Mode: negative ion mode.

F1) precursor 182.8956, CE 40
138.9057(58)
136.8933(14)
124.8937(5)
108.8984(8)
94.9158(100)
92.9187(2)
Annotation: Likely inorganic or metal-containing ion. (p = 0.80). Eluted at 0.9 min.

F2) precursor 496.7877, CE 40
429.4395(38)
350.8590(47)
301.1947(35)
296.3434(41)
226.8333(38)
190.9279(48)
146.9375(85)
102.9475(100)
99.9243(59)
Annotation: Likely inorganic or metal-containing ion. (p = 0.80). Eluted at 0.9 min.

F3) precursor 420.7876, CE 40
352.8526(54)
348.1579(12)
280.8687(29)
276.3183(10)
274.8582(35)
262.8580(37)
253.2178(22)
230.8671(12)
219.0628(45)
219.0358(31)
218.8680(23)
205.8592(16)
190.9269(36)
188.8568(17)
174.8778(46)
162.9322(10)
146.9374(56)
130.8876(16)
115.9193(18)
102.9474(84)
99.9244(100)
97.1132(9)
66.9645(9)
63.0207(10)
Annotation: Likely inorganic or metal-containing ion. (p = 0.80) The spectrum may be mixed. Eluted at 0.8 min.

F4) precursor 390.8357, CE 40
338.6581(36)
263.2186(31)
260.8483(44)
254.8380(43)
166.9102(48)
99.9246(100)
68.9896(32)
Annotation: Likely inorganic or metal-containing ion. (p = 0.80). Eluted at 0.8 min.

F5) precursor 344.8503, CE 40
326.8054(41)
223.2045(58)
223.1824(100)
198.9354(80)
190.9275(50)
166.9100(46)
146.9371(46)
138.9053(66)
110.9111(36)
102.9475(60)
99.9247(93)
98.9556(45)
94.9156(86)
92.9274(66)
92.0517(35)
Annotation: Likely inorganic or metal-containing ion. (p = 0.65) The spectrum may be mixed. Eluted at 0.9 min.

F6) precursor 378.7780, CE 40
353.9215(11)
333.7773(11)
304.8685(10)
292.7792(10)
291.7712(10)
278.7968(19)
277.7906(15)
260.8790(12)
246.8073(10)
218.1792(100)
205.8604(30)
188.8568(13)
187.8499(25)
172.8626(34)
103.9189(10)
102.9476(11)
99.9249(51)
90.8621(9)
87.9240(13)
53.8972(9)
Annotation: Likely inorganic or metal-containing ion. (p = 0.65) The spectrum may be mixed. Eluted at 0.9 min.

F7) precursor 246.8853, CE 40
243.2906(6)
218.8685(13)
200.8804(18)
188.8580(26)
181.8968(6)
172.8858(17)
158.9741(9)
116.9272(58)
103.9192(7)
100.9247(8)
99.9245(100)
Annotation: Likely inorganic or metal-containing ion. (p = 0.80) The spectrum may be mixed. Eluted at 0.9 min.

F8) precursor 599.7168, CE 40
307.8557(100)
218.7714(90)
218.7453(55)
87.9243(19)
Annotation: Likely inorganic or metal-containing ion. (p = 0.65). Eluted at 0.8 min.

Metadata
Organism or sample type: Edwardsiella tarda
MS platform: Agilent 6470A
Preparation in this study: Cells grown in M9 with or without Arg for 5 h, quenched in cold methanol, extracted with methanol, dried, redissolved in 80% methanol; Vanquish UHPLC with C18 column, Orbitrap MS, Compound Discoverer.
Medium: M9 minimal medium
Treatment: control (no arginine)
Strain: ATCC 15947
Time: 5 h
Material: Bacterial cells
Study: Impact of Exogenous Arginine Addition on the Bacterial Metabolome
